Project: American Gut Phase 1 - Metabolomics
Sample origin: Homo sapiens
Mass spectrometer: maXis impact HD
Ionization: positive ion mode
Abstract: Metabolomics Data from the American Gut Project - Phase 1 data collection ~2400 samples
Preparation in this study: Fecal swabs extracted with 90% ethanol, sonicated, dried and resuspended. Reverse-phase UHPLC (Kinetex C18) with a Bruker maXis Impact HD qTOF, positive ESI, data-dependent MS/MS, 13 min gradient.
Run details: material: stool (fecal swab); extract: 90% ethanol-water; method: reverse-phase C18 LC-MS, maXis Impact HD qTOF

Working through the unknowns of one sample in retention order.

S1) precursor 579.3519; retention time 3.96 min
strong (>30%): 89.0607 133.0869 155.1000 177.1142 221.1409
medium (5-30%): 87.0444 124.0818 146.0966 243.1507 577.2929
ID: Best ion formula, uncertain: C32H51O9+. A better scan would help confirm this. Much of the strong signal is not assigned to this ion.

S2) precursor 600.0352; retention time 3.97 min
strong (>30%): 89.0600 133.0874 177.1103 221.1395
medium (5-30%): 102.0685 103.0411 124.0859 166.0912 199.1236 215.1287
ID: Small ions: 124.0859 C6H10N3+, 89.0600 C4H9O2+.

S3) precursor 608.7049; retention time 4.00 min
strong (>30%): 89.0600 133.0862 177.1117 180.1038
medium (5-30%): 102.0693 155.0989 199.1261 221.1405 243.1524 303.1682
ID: Small ions: 89.0600 C4H9O2+.

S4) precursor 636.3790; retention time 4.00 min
strong (>30%): 89.0594 [C4H9O2+] 133.0877 177.1147
medium (5-30%): 80.0551 87.0438 [C4H7O2+] 124.0806 144.0782 166.0931 221.1379 [C10H21O5+] 265.1725
ID: Best ion formula, uncertain: C27H58NO15+. This spectrum alone may not be enough to confirm it.

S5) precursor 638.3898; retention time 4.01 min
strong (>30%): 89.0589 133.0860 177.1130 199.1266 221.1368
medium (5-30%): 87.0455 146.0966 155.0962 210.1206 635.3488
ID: Small ions: 146.0966 C10H12N+, 89.0589 C4H9O2+.

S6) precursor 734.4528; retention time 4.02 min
strong (>30%): 215.1288 [C14H17NO+•] 734.4527 [C33H68NO16+ precursor]
medium (5-30%): 133.0887 216.1318 241.1495 259.1557 [C16H21NO2+•] 303.1789 [C15H27O6+] 347.2089 [C20H29NO4+•] 699.4191 [C33H63O15+ (loss of H2O + NH3)] 717.4306
ID: Best ion formula, uncertain: C33H68NO16+.

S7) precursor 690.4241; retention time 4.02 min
strong (>30%): 215.1297 [C14H17NO+•] 690.4271 [C31H64NO15+ precursor]
medium (5-30%): 133.0889 216.1306 239.1717 303.1824 673.4161 674.4105 688.4406
weak (<5%): 197.1225
ID: Best ion formula, uncertain: C31H64NO15+. Another ion of the same compound would help confirm this.

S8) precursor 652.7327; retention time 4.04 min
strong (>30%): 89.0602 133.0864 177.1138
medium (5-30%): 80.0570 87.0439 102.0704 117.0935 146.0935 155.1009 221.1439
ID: Small ions: 89.0602 C4H9O2+, 87.0439 C4H7O2+.

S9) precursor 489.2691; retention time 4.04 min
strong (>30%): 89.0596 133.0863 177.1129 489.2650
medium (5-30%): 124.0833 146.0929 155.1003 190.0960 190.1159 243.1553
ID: Best ion formula, uncertain: C24H41O10+. A better scan would help confirm this.

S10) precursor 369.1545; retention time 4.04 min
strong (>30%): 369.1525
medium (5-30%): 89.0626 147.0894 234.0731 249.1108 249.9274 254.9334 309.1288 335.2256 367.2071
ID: Best ion formula, uncertain: C16H26NaO8+. A better scan would help confirm this.

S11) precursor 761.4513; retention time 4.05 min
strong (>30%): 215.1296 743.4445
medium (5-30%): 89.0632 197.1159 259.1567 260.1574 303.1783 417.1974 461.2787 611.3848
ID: The ion is C35H69O17+. A better scan would help confirm this.

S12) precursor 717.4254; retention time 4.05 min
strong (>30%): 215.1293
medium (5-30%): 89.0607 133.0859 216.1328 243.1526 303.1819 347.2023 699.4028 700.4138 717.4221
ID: The ion is C33H65O16+. A better scan would help confirm this.

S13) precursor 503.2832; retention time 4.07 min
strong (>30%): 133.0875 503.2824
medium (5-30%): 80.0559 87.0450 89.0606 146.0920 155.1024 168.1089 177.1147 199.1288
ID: Best ion formula, uncertain: C23H44NaO10+. Another ion of the same compound would help confirm this.

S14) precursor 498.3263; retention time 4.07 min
strong (>30%): 199.1332 [C11H19O3+]
medium (5-30%): 80.0546 89.0603 [C4H9O2+] 102.0692 109.1028 124.0850 133.0883 177.1130 221.1192 [C16H15N+•] 498.3320 [C23H48NO10+ precursor]
ID: Best ion formula, uncertain: C23H48NO10+. A better scan would help confirm this.

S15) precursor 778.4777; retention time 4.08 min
strong (>30%): 215.1297 [C14H17NO+•] 778.4796 [C35H72NO17+ precursor]
medium (5-30%): 89.0601 [C4H9O2+] 133.0863 197.1161 [C11H17O3+] 216.1328 259.1531 [C13H23O5+] 303.1794 [C15H27O6+] 743.4672 758.3893
ID: The ion is C35H72NO17+. A better scan would help confirm this.

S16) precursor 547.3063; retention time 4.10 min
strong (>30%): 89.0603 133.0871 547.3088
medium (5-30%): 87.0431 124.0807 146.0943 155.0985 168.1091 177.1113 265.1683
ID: Small ions: 89.0603 C4H9O2+, 87.0431 C4H7O2+.

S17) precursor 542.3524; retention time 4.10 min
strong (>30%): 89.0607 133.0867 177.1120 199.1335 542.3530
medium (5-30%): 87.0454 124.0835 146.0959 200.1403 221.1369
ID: Best ion formula, uncertain: C25H52NO11+. A better scan would help confirm this.

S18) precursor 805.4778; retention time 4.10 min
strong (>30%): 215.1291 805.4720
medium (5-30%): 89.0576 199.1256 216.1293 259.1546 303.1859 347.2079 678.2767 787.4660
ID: Best ion formula, uncertain: C37H73O18+. A better scan would help confirm this.

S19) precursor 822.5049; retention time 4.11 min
strong (>30%): 215.1295 [C14H17NO+•] 822.5092 [C37H76NO18+ precursor]
medium (5-30%): 89.0606 133.0854 197.1181 241.1479 259.1557 303.1833 [C18H25NO3+•] 304.1842 805.4911
ID: The ion is C37H76NO18+. A better scan would help confirm this.

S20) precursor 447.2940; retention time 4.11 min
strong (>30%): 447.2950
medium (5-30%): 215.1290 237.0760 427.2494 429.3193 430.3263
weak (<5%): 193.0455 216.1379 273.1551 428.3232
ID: Best ion formula, uncertain: C21H44NaO8+. Another ion of the same compound would help confirm this.

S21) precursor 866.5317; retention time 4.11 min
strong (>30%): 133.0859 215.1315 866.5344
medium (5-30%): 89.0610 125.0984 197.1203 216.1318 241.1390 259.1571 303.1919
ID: The ion is C39H80NO19+. A better scan would help confirm this.

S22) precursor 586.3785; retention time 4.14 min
strong (>30%): 89.0600 [C4H9O2+] 133.0858 177.1131 199.1336 [C11H19O3+] 586.3829 [C27H56NO12+ precursor]
medium (5-30%): 102.0662 144.0808 200.1383 221.1353 551.3391 [C27H51O11+ (loss of H2O + NH3)]
ID: Ion C27H56NO12+, likely [M+NH4]+ of C27H52O12; structure open. A better scan would help confirm this.

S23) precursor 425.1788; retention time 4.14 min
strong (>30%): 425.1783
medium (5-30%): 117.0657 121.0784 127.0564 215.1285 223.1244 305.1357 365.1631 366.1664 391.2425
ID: Best ion formula, uncertain: C19H30NaO9+. A better scan would help confirm this.

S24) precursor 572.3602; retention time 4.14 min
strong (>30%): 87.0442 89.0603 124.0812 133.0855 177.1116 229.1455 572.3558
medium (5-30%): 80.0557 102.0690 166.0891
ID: Best ion formula, uncertain: C26H54NO12+. A better scan would help confirm this.

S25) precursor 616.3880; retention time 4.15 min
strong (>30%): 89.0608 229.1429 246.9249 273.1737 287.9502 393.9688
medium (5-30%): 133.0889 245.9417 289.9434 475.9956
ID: Best ion formula, uncertain: C28H58NO13+. A better scan would help confirm this. Much of the strong signal is not assigned to this ion.

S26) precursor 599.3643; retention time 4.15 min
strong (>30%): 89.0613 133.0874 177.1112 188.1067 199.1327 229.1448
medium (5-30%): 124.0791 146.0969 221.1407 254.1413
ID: Best ion formula, uncertain: C28H55O13+. A better scan would help confirm this. Much of the strong signal is not assigned to this ion.

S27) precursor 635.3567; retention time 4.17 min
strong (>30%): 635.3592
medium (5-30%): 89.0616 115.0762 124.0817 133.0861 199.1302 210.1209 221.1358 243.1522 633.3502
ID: Best ion formula, uncertain: C29H56NaO13+. Another ion of the same compound would help confirm this.

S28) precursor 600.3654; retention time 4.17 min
strong (>30%): 89.0601 102.0690 133.0875 155.1014 177.1143 199.1340 [C14H17N+•] 221.1368 229.1435 [C12H21O4+]
medium (5-30%): 87.0464 115.0801
ID: Best ion formula, uncertain: C31H55NO8P+.

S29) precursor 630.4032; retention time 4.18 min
strong (>30%): 89.0613 133.0877 177.1121 199.1325 [C11H19O3+] 630.4067 [C29H60NO13+ precursor]
medium (5-30%): 87.0443 [C4H7O2+] 166.0912 188.0981 254.1418 595.3668 [C29H55O12+ (loss of H2O + NH3)]
ID: Best ion formula, uncertain: C29H60NO13+. A better scan would help confirm this.

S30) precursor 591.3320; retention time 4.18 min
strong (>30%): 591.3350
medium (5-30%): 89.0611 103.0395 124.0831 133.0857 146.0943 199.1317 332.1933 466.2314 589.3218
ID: Small ions: 103.0395 C4H7O3+.
